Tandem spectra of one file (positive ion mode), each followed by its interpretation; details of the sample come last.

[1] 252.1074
56.0499 3
57.0339 23 C3H5O+
74.0602 10 C3H8NO+
97.0283 3
103.0389 100 C4H7O3+
136.0618 14
136.0757 22 C8H10NO+
144.0654 5 C6H10NO3+
187.1075 10
233.0844 4
Interpretation: Tentative composition C9H18NO7+. Retention time: 0.4 min.

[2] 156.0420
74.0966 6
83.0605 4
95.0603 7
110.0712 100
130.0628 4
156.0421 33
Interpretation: Tentative composition C3H11NO4P+. This scan alone may not settle the call. Some main peaks are unassigned, so the spectrum may be mixed. Retention time: 0.3 min.

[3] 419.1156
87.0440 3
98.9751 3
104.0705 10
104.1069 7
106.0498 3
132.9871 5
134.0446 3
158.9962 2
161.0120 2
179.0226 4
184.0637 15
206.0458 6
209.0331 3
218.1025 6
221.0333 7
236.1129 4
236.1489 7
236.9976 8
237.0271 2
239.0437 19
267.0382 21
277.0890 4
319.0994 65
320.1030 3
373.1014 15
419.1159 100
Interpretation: Reads as metal adduct ion. Retention time: 0.3 min.

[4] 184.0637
69.0338 17 C4H5O+
83.0492 4
85.0284 3
86.0964 4
104.1069 100 C5H14NO+ choline
184.0637 67 C5H14NO4S+ (precursor)
Interpretation: Likely choline sulfate, C[N+](C)(C)CCOS(=O)(=O)[O-] (C5H13NO4S, [M+H]+). Likely class: Organic sulfuric acids and derivatives. Retention time: 0.3 min.
Structure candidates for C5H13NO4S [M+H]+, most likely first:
  71% choline sulfate, C[N+](C)(C)CCOS(=O)(=O)[O-]
  29% not listed

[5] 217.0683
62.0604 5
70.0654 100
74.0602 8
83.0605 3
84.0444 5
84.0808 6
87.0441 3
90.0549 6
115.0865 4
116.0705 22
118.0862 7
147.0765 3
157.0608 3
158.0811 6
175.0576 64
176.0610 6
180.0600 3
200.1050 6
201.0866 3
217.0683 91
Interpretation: Neutral losses: C2H2O to 175.0576. Small ions: 74.0602 C3H8NO+, 70.0654 C4H8N+. Retention time: 0.3 min.

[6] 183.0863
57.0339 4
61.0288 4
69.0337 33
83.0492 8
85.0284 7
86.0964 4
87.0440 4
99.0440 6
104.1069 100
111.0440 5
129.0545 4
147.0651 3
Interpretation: Likely Mannitol, OCC(O)C(O)C(O)C(O)CO or a close isomer (C6H14O6, [M+H]+). Some main peaks are unassigned, so the spectrum may be mixed. Retention time: 0.3 min.

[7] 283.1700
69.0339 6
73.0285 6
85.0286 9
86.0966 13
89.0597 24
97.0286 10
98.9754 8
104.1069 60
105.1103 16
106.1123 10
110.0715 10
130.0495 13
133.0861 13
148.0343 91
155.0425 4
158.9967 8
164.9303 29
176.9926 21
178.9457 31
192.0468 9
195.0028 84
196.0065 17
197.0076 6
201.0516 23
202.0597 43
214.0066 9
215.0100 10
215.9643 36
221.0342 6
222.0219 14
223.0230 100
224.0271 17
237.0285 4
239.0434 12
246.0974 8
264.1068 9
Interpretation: Small ions: 133.0861 C6H13O3+, 104.1069 C5H14NO+, 97.0286 C5H5O2+, 89.0597 C4H9O2+, 86.0966 C5H12N+, 85.0286 C4H5O2+, 73.0285 C3H5O2+, 69.0339 C4H5O+. Retention time: 0.2 min.

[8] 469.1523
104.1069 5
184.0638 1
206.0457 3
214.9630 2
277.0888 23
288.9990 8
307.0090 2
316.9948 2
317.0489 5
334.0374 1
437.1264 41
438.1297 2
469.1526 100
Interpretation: Neutral losses: CH4O to 437.1264. Small ions: 104.1069 C5H14NO+. Retention time: 0.3 min.

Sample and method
Source given for the study: environmental samples
Acquired on: Q Exactive
Study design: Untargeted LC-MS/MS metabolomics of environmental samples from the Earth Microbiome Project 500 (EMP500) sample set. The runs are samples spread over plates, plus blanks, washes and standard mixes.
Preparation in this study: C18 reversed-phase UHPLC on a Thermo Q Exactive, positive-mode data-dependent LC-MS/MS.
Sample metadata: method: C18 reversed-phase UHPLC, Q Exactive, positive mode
Study: EMP 500 Metabolomics
